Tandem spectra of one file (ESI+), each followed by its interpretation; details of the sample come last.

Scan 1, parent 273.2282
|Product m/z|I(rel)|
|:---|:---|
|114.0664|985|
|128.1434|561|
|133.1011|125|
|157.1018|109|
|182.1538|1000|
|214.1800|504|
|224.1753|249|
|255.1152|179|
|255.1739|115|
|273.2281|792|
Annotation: Likely formula C13H28N4O2 ([M+H]+, ion C13H29N4O2+). tR 5.6 min.
Assigned peaks: m/z 114.0664 C4H8N3O+ (loss of C9H21NO); m/z 128.1434 C8H18N+ (loss of C5H11N3O2); m/z 182.1538 C11H20NO+ (loss of C2H9N3O); m/z 214.1800 C12H24NO2+ (loss of CH5N3); m/z 224.1753 C12H22N3O+ (loss of CH7NO); m/z 273.2281 precursor

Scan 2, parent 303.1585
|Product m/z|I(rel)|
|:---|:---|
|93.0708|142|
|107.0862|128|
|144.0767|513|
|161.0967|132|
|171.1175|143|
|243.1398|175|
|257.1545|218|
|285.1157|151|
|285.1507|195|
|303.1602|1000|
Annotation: Composition C18H23O4+; not identified further. tR 5.7 min.
Assigned peaks: m/z 93.0708 C7H9+; m/z 107.0862 C8H11+ (loss of C10H12O4); m/z 161.0967 C11H13O+ (loss of C7H10O3); m/z 171.1175 C13H15+ (loss of C5H8O4); m/z 257.1545 C17H21O2+ (loss of CH2O2); m/z 303.1602 precursor

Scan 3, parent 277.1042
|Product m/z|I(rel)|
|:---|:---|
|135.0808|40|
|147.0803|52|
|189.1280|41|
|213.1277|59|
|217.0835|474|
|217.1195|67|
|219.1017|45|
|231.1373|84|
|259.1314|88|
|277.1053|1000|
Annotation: Best ion formula, uncertain: C13H18NaO5+. tR 5.7 min.
Assigned peaks: m/z 135.0808 C9H11O+ (loss of C4H7NaO4); m/z 147.0803 C10H11O+ (loss of C3H7NaO4); m/z 217.0835 C11H14NaO3+ (loss of C2H4O2); m/z 219.1017 C13H15O3+ (loss of H3NaO2); m/z 277.1053 precursor

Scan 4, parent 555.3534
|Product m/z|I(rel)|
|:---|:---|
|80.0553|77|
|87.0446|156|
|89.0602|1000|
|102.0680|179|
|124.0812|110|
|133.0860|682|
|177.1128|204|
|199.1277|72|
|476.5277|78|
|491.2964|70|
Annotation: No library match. Candidate ion formulas, none certain: C30H51O9+ 0.10. Low-mass fragments fit 89.0602 C4H9O2+, 87.0446 C4H7O2+. Often a marker: 89.0602 (polyethylene glycol unit); isomers are possible. tR 5.7 min.

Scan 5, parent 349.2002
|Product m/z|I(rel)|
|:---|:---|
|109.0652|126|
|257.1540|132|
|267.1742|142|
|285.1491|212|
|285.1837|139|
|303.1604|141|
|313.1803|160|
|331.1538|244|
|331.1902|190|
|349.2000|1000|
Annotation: Likely formula C20H28O5 ([M+H]+, ion C20H29O5+). tR 5.7 min.
Assigned peaks: m/z 109.0652 C7H9O+; m/z 257.1540 C17H21O2+ (loss of C3H8O3); m/z 267.1742 C19H23O+ (loss of CH6O4); m/z 285.1491 C18H21O3+ (loss of C2H8O2); m/z 303.1604 C18H23O4+ (loss of C2H6O); m/z 313.1803 C20H25O3+ (loss of 2 H2O); m/z 331.1902 C20H27O4+ (loss of H2O); m/z 349.2000 precursor

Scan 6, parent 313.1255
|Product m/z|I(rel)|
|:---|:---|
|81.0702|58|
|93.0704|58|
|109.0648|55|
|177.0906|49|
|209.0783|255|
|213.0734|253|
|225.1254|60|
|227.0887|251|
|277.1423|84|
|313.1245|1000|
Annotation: Best ion formula, uncertain: C13H22NaO7+. tR 5.7 min.
Assigned peaks: m/z 81.0702 C6H9+; m/z 93.0704 C7H9+; m/z 109.0648 C7H9O+; m/z 177.0906 C11H13O2+ (loss of C2H9NaO5); m/z 209.0783 C9H14NaO4+ (loss of C4H8O3); m/z 213.0734 C8H14NaO5+ (loss of C5H8O2); m/z 227.0887 C9H16NaO5+ (loss of C4H6O2); m/z 313.1245 precursor

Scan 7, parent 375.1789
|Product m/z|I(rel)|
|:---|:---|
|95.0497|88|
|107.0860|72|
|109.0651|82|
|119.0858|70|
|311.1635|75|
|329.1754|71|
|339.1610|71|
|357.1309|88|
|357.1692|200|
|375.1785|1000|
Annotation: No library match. No formula scored well. Mass differences fit H2O to 357.1692, CH2O2 to 329.1754, CH2O2 + H2O to 311.1635. Low-mass fragments fit 119.0858 C9H11+, 109.0651 C7H9O+, 107.0860 C8H11+, 95.0497 C6H7O+. tR 5.7 min.

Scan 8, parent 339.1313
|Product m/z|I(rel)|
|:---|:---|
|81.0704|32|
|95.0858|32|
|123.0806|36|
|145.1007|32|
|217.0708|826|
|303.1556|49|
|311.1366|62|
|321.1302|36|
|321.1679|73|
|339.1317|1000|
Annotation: Likely formula C17H20N2O4 ([M+Na]+, ion C17H20N2NaO4+). Another ion of the same compound would help confirm this. tR 5.8 min.
Assigned peaks: m/z 123.0806 C8H11O+; m/z 217.0708 C10H12NNaO3+•; m/z 311.1366 C16H20N2NaO3+ (loss of CO); m/z 339.1317 precursor

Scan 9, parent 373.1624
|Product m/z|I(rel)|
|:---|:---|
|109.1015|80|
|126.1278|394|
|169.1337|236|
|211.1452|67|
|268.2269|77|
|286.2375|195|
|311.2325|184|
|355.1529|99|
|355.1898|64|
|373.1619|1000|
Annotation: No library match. No formula scored well. Mass differences fit H2O to 355.1529. Low-mass fragments fit 169.1337 C9H17N2O+, 126.1278 C8H16N+, 109.1015 C8H13+. tR 5.8 min.

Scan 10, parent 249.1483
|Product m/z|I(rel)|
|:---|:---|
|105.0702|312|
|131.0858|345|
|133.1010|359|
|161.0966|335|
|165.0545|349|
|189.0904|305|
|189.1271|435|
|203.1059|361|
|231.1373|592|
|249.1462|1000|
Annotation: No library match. No formula scored well. Mass differences fit H2O to 231.1373, C2H6O to 203.1059, C2H4O2 to 189.1271. Low-mass fragments fit 131.0858 C10H11+, 105.0702 C8H9+. tR 5.9 min.

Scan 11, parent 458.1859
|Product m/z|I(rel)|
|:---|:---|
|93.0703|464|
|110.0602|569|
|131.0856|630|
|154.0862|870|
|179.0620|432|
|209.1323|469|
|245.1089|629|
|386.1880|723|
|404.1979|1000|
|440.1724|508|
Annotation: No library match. No formula scored well. Low-mass fragments fit 154.0862 C8H12NO2+, 131.0856 C10H11+, 110.0602 C6H8NO+, 93.0703 C7H9+. tR 6.0 min.

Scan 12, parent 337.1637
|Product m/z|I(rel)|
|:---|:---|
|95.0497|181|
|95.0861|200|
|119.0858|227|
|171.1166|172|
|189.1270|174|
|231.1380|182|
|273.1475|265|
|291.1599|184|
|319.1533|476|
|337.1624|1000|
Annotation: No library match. No formula scored well. Mass differences fit H2O to 319.1533, CH2O2 to 291.1599, CH2O2 + H2O to 273.1475. Low-mass fragments fit 171.1166 C13H15+, 119.0858 C9H11+, 95.0861 C7H11+, 95.0497 C6H7O+. tR 6.0 min.

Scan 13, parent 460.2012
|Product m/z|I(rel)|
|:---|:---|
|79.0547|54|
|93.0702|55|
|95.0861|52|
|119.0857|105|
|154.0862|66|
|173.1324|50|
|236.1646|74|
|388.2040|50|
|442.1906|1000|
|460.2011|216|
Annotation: Best ion formula, uncertain: C23H36Cl2NO4+. tR 6.1 min.
Assigned peaks: m/z 79.0547 C6H7+; m/z 93.0702 C7H9+; m/z 95.0861 C7H11+; m/z 119.0857 C9H11+; m/z 154.0862 C8H12NO2+; m/z 173.1324 C13H17+; m/z 236.1646 C14H22NO2+; m/z 388.2040 C23H31ClNO2+ (loss of H5ClO2); m/z 442.1906 C23H34Cl2NO3+ (loss of H2O); m/z 460.2011 precursor

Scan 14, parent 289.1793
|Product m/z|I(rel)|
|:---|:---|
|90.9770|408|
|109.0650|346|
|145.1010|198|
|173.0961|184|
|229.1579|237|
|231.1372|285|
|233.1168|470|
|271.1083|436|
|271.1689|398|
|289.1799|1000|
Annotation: Best ion formula, uncertain: C18H25O3+. tR 6.1 min.
Assigned peaks: m/z 109.0650 C7H9O+ (loss of C11H16O2); m/z 173.0961 C12H13O+ (loss of C6H12O2); m/z 233.1168 C14H17O3+ (loss of C4H8); m/z 271.1689 C18H23O2+ (loss of H2O); m/z 289.1799 precursor

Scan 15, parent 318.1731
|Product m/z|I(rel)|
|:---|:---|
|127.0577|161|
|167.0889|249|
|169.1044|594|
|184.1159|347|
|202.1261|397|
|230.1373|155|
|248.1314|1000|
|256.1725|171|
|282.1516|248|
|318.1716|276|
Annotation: Likely formula C15H27NO4S ([M+H]+, ion C15H28NO4S+). Class: Carboxylic acids and derivatives. tR 6.2 min.
Assigned peaks: m/z 127.0577 C7H11S+ (loss of C8H17NO4); m/z 167.0889 C10H15S+ (loss of C5H13NO4); m/z 169.1044 C10H17S+ (loss of C5H11NO4); m/z 184.1159 C10H18NS+ (loss of C5H10O4); m/z 202.1261 C10H20NOS+ (loss of C5H8O3); m/z 248.1314 C11H22NO3S+ (loss of C4H6O); m/z 256.1725 C14H26NOS+ (loss of CH2O3); m/z 318.1716 precursor

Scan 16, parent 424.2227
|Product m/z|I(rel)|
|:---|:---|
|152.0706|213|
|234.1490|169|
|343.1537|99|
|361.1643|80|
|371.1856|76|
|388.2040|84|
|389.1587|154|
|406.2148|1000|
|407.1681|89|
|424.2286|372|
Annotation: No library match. No formula scored well. Low-mass fragments fit 152.0706 C8H10NO2+. tR 6.2 min.

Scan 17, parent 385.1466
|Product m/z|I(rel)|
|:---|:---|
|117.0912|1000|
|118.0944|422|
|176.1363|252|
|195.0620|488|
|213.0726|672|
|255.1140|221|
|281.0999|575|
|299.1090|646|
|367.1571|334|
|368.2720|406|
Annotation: [M+Na]+ of C16H26O9; best candidate, uncertain: CC(O)CC(=O)OC(C)CC(=O)OC(C)CC(=O)OC(C)CC(=O)O. tR 6.2 min.
Assigned peaks: m/z 117.0912 C6H13O2+; m/z 281.0999 C12H18NaO6+ (loss of C4H8O3)
Candidates for C16H26O9 [M+Na]+, with the chance of each: CC(O)CC(=O)OC(C)CC(=O)OC(C)CC(=O)OC(C)CC(=O)O, p=57%; CCC(O)C(=O)OC(CC)C(=O)OC(CC)C(=O)OC(CC)C(=O)O, p=4%; none of these, p=39%

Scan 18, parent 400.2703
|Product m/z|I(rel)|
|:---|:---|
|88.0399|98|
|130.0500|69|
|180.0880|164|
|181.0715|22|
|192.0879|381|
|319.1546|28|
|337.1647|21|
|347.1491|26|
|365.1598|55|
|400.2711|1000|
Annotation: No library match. No formula scored well. Low-mass fragments fit 130.0500 C5H8NO3+, 88.0399 C3H6NO2+. tR 6.2 min.

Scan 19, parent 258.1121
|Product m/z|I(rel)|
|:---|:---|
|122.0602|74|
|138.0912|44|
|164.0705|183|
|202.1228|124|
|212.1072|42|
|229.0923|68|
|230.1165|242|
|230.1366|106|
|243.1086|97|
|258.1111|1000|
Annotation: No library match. No formula scored well. Mass differences fit CH2O2 to 212.1072. Low-mass fragments fit 138.0912 C8H12NO+, 122.0602 C7H8NO+. tR 6.3 min.

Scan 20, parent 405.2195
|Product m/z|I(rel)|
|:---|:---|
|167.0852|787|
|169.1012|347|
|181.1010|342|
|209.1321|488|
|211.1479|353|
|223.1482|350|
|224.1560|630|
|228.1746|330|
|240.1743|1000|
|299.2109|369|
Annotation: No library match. No formula scored well. Low-mass fragments fit 169.1012 C13H13+. tR 6.3 min.

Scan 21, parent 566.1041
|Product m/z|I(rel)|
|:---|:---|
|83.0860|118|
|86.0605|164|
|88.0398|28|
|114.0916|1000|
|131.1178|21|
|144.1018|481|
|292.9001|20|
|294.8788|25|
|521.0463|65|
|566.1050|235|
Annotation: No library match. No formula scored well. Low-mass fragments fit 144.1018 C7H14NO2+, 114.0916 C6H12NO+, 86.0605 C4H8NO+, 83.0860 C6H11+. tR 6.4 min.

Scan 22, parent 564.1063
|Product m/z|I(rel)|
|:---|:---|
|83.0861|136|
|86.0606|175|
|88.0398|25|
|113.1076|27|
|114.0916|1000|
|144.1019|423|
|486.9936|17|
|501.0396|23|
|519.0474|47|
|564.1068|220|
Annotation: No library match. Candidate ion formulas, none certain: C16H27N3O17P+ 0.11. Low-mass fragments fit 144.1019 C7H14NO2+, 114.0916 C6H12NO+, 86.0606 C4H8NO+, 83.0861 C6H11+. tR 6.4 min.

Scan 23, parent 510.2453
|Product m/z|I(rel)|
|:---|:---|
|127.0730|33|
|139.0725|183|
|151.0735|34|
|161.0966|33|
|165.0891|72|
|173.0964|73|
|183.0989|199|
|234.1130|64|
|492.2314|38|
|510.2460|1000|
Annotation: Best ion formula, uncertain: C25H32N7O5+. tR 6.5 min.
Assigned peaks: m/z 161.0966 C11H13O+; m/z 165.0891 C6H9N6+; m/z 173.0964 C12H13O+; m/z 183.0989 C6H11N6O+; m/z 234.1130 C13H16NO3+; m/z 510.2460 precursor
Candidates for C25H31N7O5 [M+H]+, with the chance of each: CC(C)(c1ccc(OCC(O)CNc2nc(N)nc(N)n2)cc1)c1ccc(OCC2CNC(=O)O2)cc1 (in silico), p=19%; none of these, p=81%

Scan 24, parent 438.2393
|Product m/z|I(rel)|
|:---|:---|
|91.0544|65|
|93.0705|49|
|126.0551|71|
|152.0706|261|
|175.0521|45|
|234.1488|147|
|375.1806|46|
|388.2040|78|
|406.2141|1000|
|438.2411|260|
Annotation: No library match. No formula scored well. Mass differences fit CH4O to 406.2141. Low-mass fragments fit 152.0706 C8H10NO2+, 126.0551 C6H8NO2+, 91.0544 C7H7+. tR 6.6 min.

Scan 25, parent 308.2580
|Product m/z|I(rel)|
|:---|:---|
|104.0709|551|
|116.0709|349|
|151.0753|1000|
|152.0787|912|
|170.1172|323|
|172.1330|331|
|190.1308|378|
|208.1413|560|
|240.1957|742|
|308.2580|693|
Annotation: Best ion formula, uncertain: C19H34NO2+. tR 7.0 min.
Assigned peaks: m/z 104.0709 C4H10NO2+; m/z 116.0709 C5H10NO2+ (loss of C14H24); m/z 151.0753 C9H11O2+ (loss of C10H23N); m/z 170.1172 C9H16NO2+ (loss of C10H18); m/z 172.1330 C9H18NO2+ (loss of C10H16); m/z 240.1957 C14H26NO2+ (loss of C5H8); m/z 308.2580 precursor

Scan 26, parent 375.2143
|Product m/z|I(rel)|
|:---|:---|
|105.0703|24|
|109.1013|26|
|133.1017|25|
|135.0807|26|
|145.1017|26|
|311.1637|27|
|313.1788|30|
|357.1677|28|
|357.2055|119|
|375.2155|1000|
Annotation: Best ion formula, uncertain: C20H32NaO5+. A better scan would help confirm this. tR 7.0 min.
Assigned peaks: m/z 105.0703 C8H9+; m/z 109.1013 C8H13+; m/z 135.0807 C9H11O+; m/z 313.1788 C18H26NaO3+ (loss of C2H6O2); m/z 375.2155 precursor

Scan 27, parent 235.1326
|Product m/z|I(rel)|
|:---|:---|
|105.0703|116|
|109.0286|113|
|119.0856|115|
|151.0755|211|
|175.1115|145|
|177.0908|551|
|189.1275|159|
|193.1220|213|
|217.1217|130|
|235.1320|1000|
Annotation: Likely formula C14H18O3 ([M+H]+, ion C14H19O3+). tR 7.2 min.
Assigned peaks: m/z 105.0703 C8H9+ (loss of C6H10O3); m/z 109.0286 C6H5O2+ (loss of C8H14O); m/z 119.0856 C9H11+ (loss of C5H8O3); m/z 151.0755 C9H11O2+ (loss of C5H8O); m/z 175.1115 C12H15O+ (loss of C2H4O2); m/z 177.0908 C11H13O2+ (loss of C3H6O); m/z 189.1275 C13H17O+ (loss of CH2O2); m/z 193.1220 C12H17O2+ (loss of C2H2O); m/z 235.1320 precursor

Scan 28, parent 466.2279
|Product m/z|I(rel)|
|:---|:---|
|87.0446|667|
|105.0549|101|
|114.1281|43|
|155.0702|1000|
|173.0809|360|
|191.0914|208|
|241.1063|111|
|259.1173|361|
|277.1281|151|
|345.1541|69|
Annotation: [M+NH4]+ of C20H32O11, probably CC(O)CC(=O)OC(C)CC(=O)OC(C)CC(=O)OC(C)CC(=O)OC(C)CC(=O)O. Class: Carboxylic acids and derivatives. tR 7.2 min.
Assigned peaks: m/z 87.0446 C4H7O2+; m/z 105.0549 C4H9O3+; m/z 155.0702 C8H11O3+; m/z 173.0809 C8H13O4+; m/z 191.0914 C8H15O5+; m/z 259.1173 C12H19O6+; m/z 277.1281 C12H21O7+ (loss of C8H15NO4); m/z 345.1541 C16H25O8+ (loss of C4H11NO3)
Candidates for C20H32O11 [M+NH4]+, with the chance of each: CC(O)CC(=O)OC(C)CC(=O)OC(C)CC(=O)OC(C)CC(=O)OC(C)CC(=O)O, p=73%; none of these, p=27%

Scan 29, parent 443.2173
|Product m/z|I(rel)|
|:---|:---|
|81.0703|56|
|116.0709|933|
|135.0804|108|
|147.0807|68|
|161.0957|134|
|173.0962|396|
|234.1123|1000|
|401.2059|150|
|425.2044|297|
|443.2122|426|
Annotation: Composition C24H31N2O6+; not identified further. Class: Benzene and substituted derivatives. A better scan would help confirm this. tR 7.3 min.
Assigned peaks: m/z 81.0703 C6H9+; m/z 116.0709 C5H10NO2+; m/z 135.0804 C9H11O+; m/z 147.0807 C10H11O+; m/z 161.0957 C11H13O+; m/z 173.0962 C12H13O+; m/z 234.1123 C13H16NO3+

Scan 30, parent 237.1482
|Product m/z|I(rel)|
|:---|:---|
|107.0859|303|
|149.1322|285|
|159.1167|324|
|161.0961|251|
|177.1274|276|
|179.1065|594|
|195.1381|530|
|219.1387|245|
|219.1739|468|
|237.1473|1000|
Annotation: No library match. No formula scored well. Mass differences fit H2O to 219.1387, C2H2O to 195.1381, C2H4O2 to 177.1274. Low-mass fragments fit 159.1167 C12H15+, 107.0859 C8H11+. tR 7.4 min.

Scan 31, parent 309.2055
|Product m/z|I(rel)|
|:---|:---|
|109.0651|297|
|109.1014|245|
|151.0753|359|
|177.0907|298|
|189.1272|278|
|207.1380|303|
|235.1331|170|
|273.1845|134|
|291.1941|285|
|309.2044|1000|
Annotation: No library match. No formula scored well. Mass differences fit 2 H2O to 273.1845. Low-mass fragments fit 109.1014 C8H13+, 109.0651 C7H9O+. tR 7.4 min.

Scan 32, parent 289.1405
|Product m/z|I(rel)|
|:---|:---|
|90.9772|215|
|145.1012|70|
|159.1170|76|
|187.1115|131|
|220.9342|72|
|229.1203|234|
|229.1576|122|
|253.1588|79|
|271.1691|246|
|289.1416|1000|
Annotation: Likely formula C15H22O4 ([M+Na]+, ion C15H22NaO4+). Another ion of the same compound would help confirm this. tR 7.7 min.
Assigned peaks: m/z 159.1170 C12H15+ (loss of C3H7NaO4); m/z 187.1115 C13H15O+ (loss of C2H7NaO3); m/z 229.1203 C13H18NaO2+ (loss of C2H4O2); m/z 289.1416 precursor

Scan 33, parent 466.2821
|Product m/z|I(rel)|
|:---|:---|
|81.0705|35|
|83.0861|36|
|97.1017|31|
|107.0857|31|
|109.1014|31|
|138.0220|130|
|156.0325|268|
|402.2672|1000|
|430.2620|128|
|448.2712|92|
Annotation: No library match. Candidate ion formulas, none certain: C24H41N3O4P+ 0.25; C22H44NO7S+ 0.23. Mass differences fit 2 H2O to 430.2620, CH2O2 + H2O to 402.2672. tR 7.8 min.

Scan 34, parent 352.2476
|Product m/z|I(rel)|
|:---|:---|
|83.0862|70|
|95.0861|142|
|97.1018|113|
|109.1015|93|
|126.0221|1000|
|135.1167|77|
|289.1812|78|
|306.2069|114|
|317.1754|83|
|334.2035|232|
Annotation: Best ion formula, uncertain: C20H34NO4+. Some main peaks are unassigned, so the spectrum may be mixed. tR 7.9 min.

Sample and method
Source given for the study: environmental samples
Instrument: Q Exactive
Preparation in this study: Seawater solid-phase extraction on PPL cartridges, analysed by untargeted LC-MS/MS on a Q Exactive.
Study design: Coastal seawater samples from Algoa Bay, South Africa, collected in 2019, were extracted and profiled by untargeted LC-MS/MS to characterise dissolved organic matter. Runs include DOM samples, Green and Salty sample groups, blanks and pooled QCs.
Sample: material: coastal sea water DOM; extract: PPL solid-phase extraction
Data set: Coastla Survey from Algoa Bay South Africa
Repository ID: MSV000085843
